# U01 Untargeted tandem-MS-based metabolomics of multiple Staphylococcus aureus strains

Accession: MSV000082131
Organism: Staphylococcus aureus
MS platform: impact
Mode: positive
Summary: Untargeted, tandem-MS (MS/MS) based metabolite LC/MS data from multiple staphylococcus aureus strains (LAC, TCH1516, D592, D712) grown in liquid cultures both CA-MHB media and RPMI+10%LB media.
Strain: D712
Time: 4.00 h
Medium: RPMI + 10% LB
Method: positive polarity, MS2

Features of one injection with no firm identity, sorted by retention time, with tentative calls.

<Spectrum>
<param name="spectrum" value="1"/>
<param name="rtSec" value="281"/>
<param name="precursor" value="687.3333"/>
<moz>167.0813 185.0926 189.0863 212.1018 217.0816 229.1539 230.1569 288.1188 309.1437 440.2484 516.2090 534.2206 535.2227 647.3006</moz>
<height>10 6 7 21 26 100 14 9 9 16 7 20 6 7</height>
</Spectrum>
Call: Formula: undetermined. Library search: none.

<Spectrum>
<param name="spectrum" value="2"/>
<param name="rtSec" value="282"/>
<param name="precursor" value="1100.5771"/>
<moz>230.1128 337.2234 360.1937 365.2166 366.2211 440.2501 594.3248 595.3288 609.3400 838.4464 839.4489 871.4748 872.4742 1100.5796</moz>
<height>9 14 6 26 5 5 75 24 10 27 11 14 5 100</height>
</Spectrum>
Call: Composition C55H78N11O13+; not identified further. Class: Carboxylic acids and derivatives.

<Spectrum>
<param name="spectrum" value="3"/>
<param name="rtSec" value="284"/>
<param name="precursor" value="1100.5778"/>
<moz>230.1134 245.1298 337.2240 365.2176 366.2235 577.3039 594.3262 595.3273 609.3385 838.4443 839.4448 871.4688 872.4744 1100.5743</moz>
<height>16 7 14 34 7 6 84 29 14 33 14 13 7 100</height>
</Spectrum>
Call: Composition C55H78N11O13+; not identified further. Class: Carboxylic acids and derivatives.

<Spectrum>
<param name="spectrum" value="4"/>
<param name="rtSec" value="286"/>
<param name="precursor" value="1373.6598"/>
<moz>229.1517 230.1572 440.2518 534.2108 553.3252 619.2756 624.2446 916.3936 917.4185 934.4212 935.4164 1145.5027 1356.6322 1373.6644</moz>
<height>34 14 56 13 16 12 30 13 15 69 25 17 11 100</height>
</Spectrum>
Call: Mass differences fit NH3 to 1356.6322. Formula: undetermined. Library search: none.

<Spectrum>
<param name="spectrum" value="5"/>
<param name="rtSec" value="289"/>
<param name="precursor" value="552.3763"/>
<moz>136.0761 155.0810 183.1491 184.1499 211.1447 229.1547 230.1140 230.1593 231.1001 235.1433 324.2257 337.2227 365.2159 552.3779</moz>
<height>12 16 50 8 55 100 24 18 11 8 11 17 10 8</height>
<assignment>"C8H10NO+" "C7H11N2O2+" "C10H19N2O+" "" "C11H19N2O2+" "C11H21N2O3+" "" "" "C14H15O3+" "C13H19N2O2+" "C17H30N3O3+" "C17H29N4O3+" "C18H29N4O4+" "C28H50N5O6+ precursor"</assignment>
</Spectrum>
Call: Ion C28H50N5O6+, likely [M+H]+ of C28H49N5O6; structure open.
Structure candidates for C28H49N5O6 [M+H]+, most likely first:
CC(C)CC(N)C(=O)N1CCCC1C(=O)NC(CC(C)C)C(=O)N1CCCC1C(=O)NC(CC(C)C)C(=O)O 11%
CCC(C)C(N)C(=O)N1CCCC1C(=O)NC(C(=O)N1CCCC1C(=O)NC(C(=O)O)C(C)CC)C(C)CC (in silico) 4%
something else 85%

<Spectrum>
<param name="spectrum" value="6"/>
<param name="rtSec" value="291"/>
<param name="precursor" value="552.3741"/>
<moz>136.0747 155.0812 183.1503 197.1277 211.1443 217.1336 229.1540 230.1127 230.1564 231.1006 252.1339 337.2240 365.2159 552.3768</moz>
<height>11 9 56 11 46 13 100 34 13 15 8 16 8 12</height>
<assignment>"C8H10NO+" "C7H11N2O2+" "" "C10H17N2O2+" "C11H19N2O2+" "C13H17N2O+" "C11H21N2O3+" "C9H16N3O4+" "" "C14H15O3+" "C12H18N3O3+" "C17H29N4O3+" "C18H29N4O4+" "C28H50N5O6+ precursor"</assignment>
</Spectrum>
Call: Ion C28H50N5O6+, likely [M+H]+ of C28H49N5O6; structure open.
Structure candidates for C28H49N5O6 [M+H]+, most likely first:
CC(C)CC(N)C(=O)N1CCCC1C(=O)NC(CC(C)C)C(=O)N1CCCC1C(=O)NC(CC(C)C)C(=O)O 11%
CCC(C)C(N)C(=O)N1CCCC1C(=O)NC(C(=O)N1CCCC1C(=O)NC(C(=O)O)C(C)CC)C(C)CC (in silico) 4%
something else 85%

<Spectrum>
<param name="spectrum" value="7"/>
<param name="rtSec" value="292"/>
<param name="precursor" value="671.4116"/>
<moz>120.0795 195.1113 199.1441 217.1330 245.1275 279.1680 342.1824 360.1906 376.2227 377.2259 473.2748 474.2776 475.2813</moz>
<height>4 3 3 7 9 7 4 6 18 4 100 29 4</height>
<assignment>"" "" "" "C13H17N2O+" "C14H17N2O2+" "C15H23N2O3+" "" "C19H26N3O4+" "" "" "C25H37N4O5+" "" ""</assignment>
</Spectrum>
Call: Tentatively CC(C)CC(NC(=O)C(Cc1ccccc1)NC(=O)C1CCCN1C(=O)C1CCCN1C(=O)C(NC(=O)C(N)C(C)C)C(C)C)C(=O)O or a related isomer (C35H54N6O7, [M+H]+). Class: Polypeptides.
Structure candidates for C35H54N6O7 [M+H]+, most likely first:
CC(C)CC(NC(=O)C(Cc1ccccc1)NC(=O)C1CCCN1C(=O)C1CCCN1C(=O)C(NC(=O)C(N)C(C)C)C(C)C)C(=O)O 58%
CCC(C)C(NC(=O)C(Cc1ccccc1)NC(=O)C1CCCN1C(=O)C1CCCN1C(=O)C(NC(=O)C(N)C(C)C)C(C)C)C(=O)O (in silico) 5%
something else 37%

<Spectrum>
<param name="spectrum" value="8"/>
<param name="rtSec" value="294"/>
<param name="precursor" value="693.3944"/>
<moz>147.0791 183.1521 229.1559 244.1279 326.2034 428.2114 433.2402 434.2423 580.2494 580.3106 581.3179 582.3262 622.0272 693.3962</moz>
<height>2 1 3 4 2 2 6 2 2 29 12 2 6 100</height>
<assignment>"C10H11O+" "" "" "" "" "" "" "" "" "" "" "" "" "C35H54N6NaO7+ precursor"</assignment>
</Spectrum>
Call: Tentatively CC(C)CC(NC(=O)C(Cc1ccccc1)NC(=O)C1CCCN1C(=O)C1CCCN1C(=O)C(NC(=O)C(N)C(C)C)C(C)C)C(=O)O or a related isomer (C35H54N6O7, [M+Na]+). Class: Polypeptides. Another ion of the same compound would help confirm this.

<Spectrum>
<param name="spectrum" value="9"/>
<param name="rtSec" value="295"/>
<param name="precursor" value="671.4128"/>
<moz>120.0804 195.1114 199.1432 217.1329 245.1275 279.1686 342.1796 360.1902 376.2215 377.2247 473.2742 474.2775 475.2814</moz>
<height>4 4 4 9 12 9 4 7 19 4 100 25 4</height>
<assignment>"" "" "" "C13H17N2O+" "C14H17N2O2+" "C15H23N2O3+" "C19H24N3O3+" "C19H26N3O4+" "C20H30N3O4+" "" "C25H37N4O5+" "" ""</assignment>
</Spectrum>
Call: Tentatively CC(C)CC(NC(=O)C(Cc1ccccc1)NC(=O)C1CCCN1C(=O)C1CCCN1C(=O)C(NC(=O)C(N)C(C)C)C(C)C)C(=O)O or a related isomer (C35H54N6O7, [M+H]+). Class: Polypeptides.
Structure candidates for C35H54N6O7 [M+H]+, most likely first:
CC(C)CC(NC(=O)C(Cc1ccccc1)NC(=O)C1CCCN1C(=O)C1CCCN1C(=O)C(NC(=O)C(N)C(C)C)C(C)C)C(=O)O 58%
CCC(C)C(NC(=O)C(Cc1ccccc1)NC(=O)C1CCCN1C(=O)C1CCCN1C(=O)C(NC(=O)C(N)C(C)C)C(C)C)C(=O)O (in silico) 5%
something else 37%

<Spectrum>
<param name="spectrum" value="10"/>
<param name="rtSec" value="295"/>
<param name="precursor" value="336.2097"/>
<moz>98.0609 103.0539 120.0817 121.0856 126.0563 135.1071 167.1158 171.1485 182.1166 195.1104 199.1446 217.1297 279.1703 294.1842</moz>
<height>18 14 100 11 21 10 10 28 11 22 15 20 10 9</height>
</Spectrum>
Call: By mass alone: 103.0539 C8H7+, 98.0609 C5H8NO+. Formula: undetermined. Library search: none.

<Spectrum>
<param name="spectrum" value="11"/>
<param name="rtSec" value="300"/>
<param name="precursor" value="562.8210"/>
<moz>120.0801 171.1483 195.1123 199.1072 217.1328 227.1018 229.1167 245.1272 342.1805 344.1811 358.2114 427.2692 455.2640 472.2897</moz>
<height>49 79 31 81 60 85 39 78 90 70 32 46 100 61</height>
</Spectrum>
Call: By mass alone: 120.0801 C8H10N+. Formula: undetermined. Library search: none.

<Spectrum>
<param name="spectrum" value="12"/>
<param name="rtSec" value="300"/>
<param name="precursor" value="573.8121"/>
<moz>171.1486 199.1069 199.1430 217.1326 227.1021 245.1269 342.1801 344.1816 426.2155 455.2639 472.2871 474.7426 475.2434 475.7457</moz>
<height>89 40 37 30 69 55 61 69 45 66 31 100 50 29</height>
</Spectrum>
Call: Formula: undetermined. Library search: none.

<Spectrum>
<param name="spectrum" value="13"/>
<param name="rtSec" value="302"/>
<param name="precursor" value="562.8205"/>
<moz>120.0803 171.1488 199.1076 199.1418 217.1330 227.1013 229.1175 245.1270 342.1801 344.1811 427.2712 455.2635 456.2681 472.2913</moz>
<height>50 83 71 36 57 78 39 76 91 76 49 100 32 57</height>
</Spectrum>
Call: By mass alone: 120.0803 C8H10N+. Formula: undetermined. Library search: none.

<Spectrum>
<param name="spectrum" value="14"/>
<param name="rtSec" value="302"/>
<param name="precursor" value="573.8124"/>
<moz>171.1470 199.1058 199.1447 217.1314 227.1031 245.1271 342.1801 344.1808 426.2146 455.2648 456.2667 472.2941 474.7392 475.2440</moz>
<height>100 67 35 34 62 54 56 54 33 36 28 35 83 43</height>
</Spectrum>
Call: Formula: undetermined. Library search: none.

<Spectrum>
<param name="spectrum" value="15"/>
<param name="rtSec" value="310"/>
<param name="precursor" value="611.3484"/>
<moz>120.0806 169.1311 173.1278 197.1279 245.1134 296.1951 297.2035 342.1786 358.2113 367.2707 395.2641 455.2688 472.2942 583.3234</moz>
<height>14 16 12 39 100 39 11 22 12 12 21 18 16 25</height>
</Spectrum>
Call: By mass alone: 120.0806 C8H10N+. Formula: undetermined. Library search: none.

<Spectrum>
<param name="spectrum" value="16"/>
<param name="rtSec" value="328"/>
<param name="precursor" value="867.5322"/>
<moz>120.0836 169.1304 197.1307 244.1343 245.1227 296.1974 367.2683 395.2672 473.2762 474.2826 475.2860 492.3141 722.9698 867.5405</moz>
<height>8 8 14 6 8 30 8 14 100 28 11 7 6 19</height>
<assignment>"" "" "C15H17+" "" "" "" "" "" "" "" "" "" "" ""</assignment>
</Spectrum>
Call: Ion C45H71N8O9+, likely [M+H]+ of C45H70N8O9; structure open. A better scan would help confirm this.

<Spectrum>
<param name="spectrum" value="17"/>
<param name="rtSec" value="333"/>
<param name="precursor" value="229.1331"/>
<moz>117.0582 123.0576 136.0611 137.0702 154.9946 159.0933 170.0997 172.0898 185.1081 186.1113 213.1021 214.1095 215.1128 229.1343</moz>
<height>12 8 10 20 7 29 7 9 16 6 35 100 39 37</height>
<assignment>"" "" "" "C7H9N2O+ (C7H8 lost)" "" "" "" "" "" "" "C13H13N2O+ (CH4 lost)" "" "" "C14H17N2O+ precursor"</assignment>
</Spectrum>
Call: Best ion formula, uncertain: C14H17N2O+. A better scan would help confirm this.
Structure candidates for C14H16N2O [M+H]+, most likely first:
7-methoxy-1,2,3,4-tetrahydroacridin-9-amine, COc1ccc2nc3c(c(N)c2c1)CCCC3 7%
1-ethyl-6-methoxy-3H,4H,9H-pyrido[3,4-b]indole, CCC1=NCCc2c1[nH]c1ccc(OC)cc21 3%
something else 90%

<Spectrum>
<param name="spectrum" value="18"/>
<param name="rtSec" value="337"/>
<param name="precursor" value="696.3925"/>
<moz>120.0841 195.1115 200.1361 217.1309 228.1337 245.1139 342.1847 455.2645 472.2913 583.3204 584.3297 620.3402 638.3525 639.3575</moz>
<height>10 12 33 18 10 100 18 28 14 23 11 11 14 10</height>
<assignment>"" "" "" "" "" "C15H17O3+" "C24H24NO+" "" "C24H42NO8+" "C34H47O8+" "" "C33H50NO10+ (C3H8O2 lost)" "C33H52NO11+ (C3H6O lost)" ""</assignment>
</Spectrum>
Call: Best ion formula, uncertain: C36H58NO12+. The call may need more than this one scan.

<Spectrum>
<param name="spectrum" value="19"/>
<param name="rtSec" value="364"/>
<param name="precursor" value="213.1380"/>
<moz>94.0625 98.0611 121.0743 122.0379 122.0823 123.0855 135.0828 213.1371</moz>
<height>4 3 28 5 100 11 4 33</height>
<assignment>"" "" "C7H9N2+ (C7H8 lost)" "" "" "" "" "C14H17N2+ precursor"</assignment>
</Spectrum>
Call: Best ion formula, uncertain: C14H17N2+. The call may need more than this one scan.

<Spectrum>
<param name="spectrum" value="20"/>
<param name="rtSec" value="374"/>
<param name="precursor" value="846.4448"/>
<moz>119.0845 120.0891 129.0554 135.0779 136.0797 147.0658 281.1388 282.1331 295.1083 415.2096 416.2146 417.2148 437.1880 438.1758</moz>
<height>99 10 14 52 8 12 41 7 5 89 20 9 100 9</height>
<assignment>"C9H11+" "" "C6H9O3+" "" "" "C6H11O4+" "C15H21O5+" "C14H20NO5+" "C22H15O+" "C24H31O6+" "" "" "C33H25O+" "C21H28NO9+"</assignment>
</Spectrum>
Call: Best ion formula, uncertain: C48H64NO12+. Another ion of the same compound would help confirm this.

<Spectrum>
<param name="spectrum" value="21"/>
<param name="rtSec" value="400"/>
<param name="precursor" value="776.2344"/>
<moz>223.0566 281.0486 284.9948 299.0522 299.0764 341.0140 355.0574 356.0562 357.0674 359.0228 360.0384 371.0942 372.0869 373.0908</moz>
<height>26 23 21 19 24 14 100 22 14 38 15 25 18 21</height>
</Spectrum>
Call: Likely siloxane background ion. A better scan would help confirm this.

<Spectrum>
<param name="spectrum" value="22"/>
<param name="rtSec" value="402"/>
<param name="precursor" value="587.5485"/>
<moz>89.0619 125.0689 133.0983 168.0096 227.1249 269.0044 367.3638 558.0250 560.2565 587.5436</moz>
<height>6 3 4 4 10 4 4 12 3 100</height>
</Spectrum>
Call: Composition C36H72N2NaO2+; not identified further. Another ion of the same compound would help confirm this.

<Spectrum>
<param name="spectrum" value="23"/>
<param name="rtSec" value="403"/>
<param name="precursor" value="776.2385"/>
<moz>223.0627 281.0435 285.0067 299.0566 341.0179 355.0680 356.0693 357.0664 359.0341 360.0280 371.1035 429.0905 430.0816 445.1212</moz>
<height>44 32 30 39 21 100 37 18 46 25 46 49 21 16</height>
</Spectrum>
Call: Likely siloxane background ion.

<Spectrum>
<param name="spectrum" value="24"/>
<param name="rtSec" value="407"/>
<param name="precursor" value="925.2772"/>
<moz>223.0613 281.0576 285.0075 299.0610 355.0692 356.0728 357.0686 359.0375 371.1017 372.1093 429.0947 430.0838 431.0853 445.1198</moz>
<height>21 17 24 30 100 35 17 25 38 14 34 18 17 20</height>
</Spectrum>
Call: Likely siloxane background ion.
